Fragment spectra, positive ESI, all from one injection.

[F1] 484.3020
moz=84.0809 | int=4 | id=C5H10N+ / moz=86.0965 | int=4 | id=C5H12N+ / moz=95.0604 | int=7 | id=C5H7N2+ / moz=110.0713 | int=55 | id=C5H8N3+ / moz=112.0870 | int=6 | id=C5H10N3+ / moz=156.0769 | int=42 | id=C6H10N3O2+ / moz=206.1176 | int=11 | id=C12H16NO2+ / moz=266.1859 | int=4 | id=C14H24N3O2+ / moz=312.1911 | int=13 | id=C15H26N3O4+ / moz=318.2172 | int=7 | id=C18H28N3O2+ / moz=384.2122 | int=4 | id=C18H30N3O6+ / moz=438.2962 | int=13 | id=C23H40N3O5+ (loss of CH2O2) / moz=439.2994 | int=4 / moz=484.3016 | int=100 | id=C24H42N3O7+ (precursor)
Best ion formula, uncertain: C24H42N3O7+. It comes off at 166 s.

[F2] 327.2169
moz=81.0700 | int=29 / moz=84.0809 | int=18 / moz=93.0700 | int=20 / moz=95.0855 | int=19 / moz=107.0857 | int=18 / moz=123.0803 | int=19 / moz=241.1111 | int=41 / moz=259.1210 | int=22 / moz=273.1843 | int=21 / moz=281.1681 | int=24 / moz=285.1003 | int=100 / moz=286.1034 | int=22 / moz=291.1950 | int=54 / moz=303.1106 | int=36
Mass differences fit 2 H2O to 291.1950, 3 H2O to 273.1843. Fragments with one fitting formula: 107.0857 C8H11+, 95.0855 C7H11+, 93.0700 C7H9+, 84.0809 C5H10N+, 81.0700 C6H9+. No confident formula. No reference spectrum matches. It comes off at 169 s.

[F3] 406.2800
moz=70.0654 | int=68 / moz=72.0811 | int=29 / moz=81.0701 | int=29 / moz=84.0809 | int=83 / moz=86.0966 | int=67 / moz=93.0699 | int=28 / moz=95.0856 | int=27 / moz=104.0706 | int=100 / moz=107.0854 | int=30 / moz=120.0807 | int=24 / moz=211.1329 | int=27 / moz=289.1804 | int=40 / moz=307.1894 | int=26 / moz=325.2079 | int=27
Formula candidates: C20H40NO7+ (score 0.68, explains 100%). Assuming C20H40NO7+: main product ions: 307.1894 C18H27O4+, 289.1804 C18H25O3+, 211.1329 C12H19O3+, 107.0854 C8H11+, 95.0856 C7H11+, 93.0699 C7H9+, 81.0701 C6H9+. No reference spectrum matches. It comes off at 174 s.

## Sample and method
Organism or sample type: Mus musculus
Acquired on: Q Exactive
Preparation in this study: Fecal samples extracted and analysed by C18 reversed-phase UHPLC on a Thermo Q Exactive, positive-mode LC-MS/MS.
Latitude and longitude as deposited: 42.06 N, 87.67 W
Strain: C57BL/6N
Material: feces
Method: C18 RP UHPLC, Q Exactive, positive mode
Treatment: sleep disruption
Medium: regular chow diet
Time: before sleep disruption
Data set: ONR MouseStudy
